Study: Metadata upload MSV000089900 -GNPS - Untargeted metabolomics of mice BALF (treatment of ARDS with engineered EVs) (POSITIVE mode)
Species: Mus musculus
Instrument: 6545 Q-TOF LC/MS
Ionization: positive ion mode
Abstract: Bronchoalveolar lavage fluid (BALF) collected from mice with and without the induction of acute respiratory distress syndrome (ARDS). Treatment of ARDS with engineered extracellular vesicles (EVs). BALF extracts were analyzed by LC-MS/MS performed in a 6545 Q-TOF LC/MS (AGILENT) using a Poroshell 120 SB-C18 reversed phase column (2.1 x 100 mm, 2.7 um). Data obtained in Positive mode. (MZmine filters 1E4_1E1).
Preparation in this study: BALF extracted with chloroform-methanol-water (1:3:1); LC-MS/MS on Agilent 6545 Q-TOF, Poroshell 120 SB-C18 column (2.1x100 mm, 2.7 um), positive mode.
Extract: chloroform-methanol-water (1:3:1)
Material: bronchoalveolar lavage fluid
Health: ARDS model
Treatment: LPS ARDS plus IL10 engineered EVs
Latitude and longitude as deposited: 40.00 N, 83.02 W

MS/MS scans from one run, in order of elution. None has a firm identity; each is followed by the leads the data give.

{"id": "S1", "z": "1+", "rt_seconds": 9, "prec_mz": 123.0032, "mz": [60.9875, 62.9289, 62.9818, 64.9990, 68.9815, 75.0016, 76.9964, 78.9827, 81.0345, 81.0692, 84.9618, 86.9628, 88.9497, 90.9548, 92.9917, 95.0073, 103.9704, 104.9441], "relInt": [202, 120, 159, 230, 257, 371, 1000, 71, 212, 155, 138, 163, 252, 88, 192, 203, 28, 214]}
Precursor loses CO to 95.0073, CH2O to 92.9917, CH2O2 to 76.9964, C2H4O2 to 62.9818.

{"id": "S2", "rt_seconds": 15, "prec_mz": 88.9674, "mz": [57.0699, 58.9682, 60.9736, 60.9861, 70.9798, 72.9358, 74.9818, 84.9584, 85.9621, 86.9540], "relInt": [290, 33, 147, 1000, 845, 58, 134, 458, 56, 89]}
Likely inorganic or metal-containing ion.

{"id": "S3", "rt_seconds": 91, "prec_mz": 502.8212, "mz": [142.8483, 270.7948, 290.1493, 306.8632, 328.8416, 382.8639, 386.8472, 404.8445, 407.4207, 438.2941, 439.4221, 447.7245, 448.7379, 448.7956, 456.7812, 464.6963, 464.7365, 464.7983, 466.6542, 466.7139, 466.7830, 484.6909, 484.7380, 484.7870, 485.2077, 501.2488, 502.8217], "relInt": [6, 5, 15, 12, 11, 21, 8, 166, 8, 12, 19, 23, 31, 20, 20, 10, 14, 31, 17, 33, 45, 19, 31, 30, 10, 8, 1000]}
Likely inorganic or metal-containing ion. A better scan would help confirm this.

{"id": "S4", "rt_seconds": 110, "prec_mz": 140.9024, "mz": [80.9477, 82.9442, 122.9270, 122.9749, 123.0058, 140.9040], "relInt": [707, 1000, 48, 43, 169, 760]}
[M+Na]+ of CHCl3; best candidate, uncertain: Chloroform, ClC(Cl)Cl. A better scan would help confirm this.
Fragment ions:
- 140.9040 precursor
- 82.9442 CHCl2+ (ClNa lost)
Structure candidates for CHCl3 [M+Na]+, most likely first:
- Chloroform, ClC(Cl)Cl: 69%
- other: 31%

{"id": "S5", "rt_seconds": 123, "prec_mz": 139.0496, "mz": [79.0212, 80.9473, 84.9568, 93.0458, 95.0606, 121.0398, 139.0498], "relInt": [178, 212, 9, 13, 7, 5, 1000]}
Ion C6H7N2O2+, likely [M+H]+ of C6H6N2O2; structure open.

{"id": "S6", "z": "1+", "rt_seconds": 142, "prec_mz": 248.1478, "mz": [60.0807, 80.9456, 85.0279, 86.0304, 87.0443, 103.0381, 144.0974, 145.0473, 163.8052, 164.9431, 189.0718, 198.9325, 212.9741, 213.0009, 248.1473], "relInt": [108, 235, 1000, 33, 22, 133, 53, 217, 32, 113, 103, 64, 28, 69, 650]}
Tentatively the lipid CAR 4:0;O (C11H21NO5, [M+H]+). A better scan would help confirm this.
Fragment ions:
- 248.1473 precursor
- 145.0473 C6H9O4+
- 103.0381 C4H7O3+
- 85.0279 C4H5O2+
- 60.0807 C3H10N+

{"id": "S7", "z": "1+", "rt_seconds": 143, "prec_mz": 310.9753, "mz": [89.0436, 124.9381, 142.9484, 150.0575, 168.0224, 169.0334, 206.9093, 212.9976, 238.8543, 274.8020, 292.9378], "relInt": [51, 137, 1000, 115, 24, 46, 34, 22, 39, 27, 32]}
Ranked ion formulas (unconfirmed): C10H9FKN2O2S2+ (72% of fragment height).

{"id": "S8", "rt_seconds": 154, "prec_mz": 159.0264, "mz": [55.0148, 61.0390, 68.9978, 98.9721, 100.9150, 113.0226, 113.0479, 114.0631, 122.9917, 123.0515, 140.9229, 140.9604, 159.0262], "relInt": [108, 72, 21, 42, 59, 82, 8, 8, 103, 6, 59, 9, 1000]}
Ion formula probably C5H4N4NaO+. Another ion of the same compound would help confirm this.

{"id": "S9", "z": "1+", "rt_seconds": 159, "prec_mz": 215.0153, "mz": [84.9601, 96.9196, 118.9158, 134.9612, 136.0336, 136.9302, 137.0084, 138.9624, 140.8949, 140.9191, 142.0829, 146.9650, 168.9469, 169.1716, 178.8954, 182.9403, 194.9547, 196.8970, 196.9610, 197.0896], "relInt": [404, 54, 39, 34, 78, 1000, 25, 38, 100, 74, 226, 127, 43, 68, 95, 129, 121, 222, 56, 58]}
Likely inorganic or metal-containing ion. A better scan would help confirm this.

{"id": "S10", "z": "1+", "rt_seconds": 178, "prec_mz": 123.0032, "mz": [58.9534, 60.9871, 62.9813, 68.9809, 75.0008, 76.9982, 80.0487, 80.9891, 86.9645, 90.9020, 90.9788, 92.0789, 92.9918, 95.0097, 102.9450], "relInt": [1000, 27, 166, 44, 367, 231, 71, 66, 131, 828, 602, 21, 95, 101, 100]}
Likely inorganic or metal-containing ion. A better scan would help confirm this.

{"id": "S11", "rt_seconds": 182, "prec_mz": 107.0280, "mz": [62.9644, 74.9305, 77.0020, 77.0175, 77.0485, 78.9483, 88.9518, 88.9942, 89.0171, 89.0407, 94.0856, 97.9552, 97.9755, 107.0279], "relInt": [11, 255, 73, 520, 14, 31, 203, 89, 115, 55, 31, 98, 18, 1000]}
Precursor loses H2O to 89.0171, CH2O to 77.0175.

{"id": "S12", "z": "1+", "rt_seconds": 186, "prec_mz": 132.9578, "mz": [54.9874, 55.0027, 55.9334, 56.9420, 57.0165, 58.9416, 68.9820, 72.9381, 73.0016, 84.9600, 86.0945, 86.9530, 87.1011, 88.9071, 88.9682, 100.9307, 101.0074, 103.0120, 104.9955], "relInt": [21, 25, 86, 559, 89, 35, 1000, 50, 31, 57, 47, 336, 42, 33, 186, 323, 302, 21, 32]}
Likely inorganic or metal-containing ion.

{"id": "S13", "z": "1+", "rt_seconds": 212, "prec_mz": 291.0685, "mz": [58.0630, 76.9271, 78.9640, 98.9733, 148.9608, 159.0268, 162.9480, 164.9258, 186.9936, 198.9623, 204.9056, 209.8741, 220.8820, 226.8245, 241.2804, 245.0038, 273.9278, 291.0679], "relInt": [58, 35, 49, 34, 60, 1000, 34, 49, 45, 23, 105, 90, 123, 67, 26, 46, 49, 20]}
Precursor loses C5H8O4 to 159.0268.

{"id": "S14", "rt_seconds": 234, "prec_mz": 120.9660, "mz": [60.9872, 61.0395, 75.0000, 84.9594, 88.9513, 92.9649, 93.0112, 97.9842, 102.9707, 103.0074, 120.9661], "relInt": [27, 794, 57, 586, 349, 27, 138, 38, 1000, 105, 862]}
Likely inorganic or metal-containing ion.

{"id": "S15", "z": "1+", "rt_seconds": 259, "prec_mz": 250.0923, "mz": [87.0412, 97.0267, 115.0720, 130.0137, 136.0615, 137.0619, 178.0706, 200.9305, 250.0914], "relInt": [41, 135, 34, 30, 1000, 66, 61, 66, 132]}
Ion formula C10H12N5O3+; adduct and structure open.
Fragment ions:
- 250.0914 precursor
- 178.0706 C7H8N5O+ (C3H4O2 lost)
- 136.0615 C5H6N5+
Structure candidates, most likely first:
- Adenosine, Nc1ncnc2c1ncn2C1OC(CO)C(O)C1O as [M+H-H2O]+: 30%
- Nc1ncnc2c1ncn2C1OC(CO)=CC1O as [M+H]+: 7%
- 5-(6-aminopurin-9-yl)-3-hydroxyoxolane-2-carbaldehyde, Nc1ncnc2c1ncn2C1CC(O)C(C=O)O1 as [M+H]+: 5%
- other: 58%
